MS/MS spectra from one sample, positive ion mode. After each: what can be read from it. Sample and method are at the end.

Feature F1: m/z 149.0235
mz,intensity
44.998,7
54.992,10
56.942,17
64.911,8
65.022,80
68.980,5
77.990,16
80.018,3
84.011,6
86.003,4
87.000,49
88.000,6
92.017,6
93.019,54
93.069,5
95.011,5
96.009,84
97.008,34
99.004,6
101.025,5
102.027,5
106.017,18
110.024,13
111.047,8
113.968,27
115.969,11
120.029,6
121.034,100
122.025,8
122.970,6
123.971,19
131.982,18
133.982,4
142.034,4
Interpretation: Formula: undetermined. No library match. Retention 9.2 min.

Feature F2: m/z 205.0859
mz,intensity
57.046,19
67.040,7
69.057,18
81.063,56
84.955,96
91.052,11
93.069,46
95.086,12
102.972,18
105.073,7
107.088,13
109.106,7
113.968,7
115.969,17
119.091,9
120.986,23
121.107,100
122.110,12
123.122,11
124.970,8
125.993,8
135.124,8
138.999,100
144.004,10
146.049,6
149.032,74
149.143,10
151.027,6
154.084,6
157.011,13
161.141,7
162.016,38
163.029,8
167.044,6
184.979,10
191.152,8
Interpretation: Best ion formula, uncertain: C12H13O3+. A better scan would help confirm this. Much of the strong signal is not assigned to this ion. Retention 9.2 min.

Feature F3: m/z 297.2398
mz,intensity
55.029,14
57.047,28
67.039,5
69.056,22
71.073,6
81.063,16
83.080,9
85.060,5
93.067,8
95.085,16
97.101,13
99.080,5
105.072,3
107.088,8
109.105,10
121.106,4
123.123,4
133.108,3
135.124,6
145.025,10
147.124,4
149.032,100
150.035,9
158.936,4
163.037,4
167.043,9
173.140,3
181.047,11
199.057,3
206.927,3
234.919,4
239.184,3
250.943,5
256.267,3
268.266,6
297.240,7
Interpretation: Best ion formula, uncertain: C18H33O3+. This spectrum alone may not be enough to confirm it. Much of the strong signal is not assigned to this ion. Retention 9.2 min.

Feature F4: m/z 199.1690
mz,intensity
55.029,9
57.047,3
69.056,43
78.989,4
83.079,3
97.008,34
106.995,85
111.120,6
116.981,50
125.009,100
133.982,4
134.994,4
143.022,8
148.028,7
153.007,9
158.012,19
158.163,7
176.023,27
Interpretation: Best ion formula, uncertain: C12H23O2+. A better scan would help confirm this. Much of the strong signal is not assigned to this ion. Retention 9.3 min.

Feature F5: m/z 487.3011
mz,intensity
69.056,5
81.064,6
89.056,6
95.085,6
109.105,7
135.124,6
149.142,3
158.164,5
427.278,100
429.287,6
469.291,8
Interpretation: Best ion formula, uncertain: C27H44NaO6+. A better scan would help confirm this. Retention 9.4 min.

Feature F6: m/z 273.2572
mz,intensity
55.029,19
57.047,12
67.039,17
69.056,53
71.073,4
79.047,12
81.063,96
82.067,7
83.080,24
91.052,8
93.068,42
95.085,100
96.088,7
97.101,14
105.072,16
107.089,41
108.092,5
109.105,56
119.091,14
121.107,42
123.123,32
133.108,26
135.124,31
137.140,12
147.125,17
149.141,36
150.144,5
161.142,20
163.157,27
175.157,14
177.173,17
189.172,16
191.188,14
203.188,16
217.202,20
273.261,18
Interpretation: Best ion formula, uncertain: C20H33+. Much of the strong signal is not assigned to this ion. Retention 9.6 min.

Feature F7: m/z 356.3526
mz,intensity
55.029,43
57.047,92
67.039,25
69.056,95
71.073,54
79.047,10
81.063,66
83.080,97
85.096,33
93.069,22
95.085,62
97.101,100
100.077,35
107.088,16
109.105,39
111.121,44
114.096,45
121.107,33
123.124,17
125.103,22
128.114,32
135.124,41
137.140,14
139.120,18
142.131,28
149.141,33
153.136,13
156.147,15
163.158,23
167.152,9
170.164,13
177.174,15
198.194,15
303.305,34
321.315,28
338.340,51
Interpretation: C22H46NO2+; most likely C22H45NO2 as [M+H]+. No structure assigned. Much of the strong signal is not assigned to this ion. Retention 9.7 min.

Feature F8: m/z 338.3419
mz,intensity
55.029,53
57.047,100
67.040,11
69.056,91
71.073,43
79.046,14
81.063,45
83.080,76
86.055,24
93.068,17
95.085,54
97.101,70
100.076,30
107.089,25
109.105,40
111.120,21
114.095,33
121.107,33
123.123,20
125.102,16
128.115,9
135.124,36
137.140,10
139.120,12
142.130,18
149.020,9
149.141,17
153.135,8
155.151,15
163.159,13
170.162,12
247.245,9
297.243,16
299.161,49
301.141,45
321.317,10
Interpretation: Ion formula C22H44NO+; adduct and structure open. A better scan would help confirm this. Much of the strong signal is not assigned to this ion. Retention 9.7 min.

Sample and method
Source: Taonia atomaria
MS platform: LCMS-qTOF
Preparation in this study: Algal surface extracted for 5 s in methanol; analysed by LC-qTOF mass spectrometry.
Study design: Surface metabolites of the brown alga Taonia atomaria were extracted by a brief methanol dip as part of the EMBRC-France EMPREINTES project.
This injection: material: algal surface extract; extract: methanol, 5 s surface dip
Title: Taonia atomaria EMPREINTES project
Keywords: Seaweed Surface Metabolomics
MassIVE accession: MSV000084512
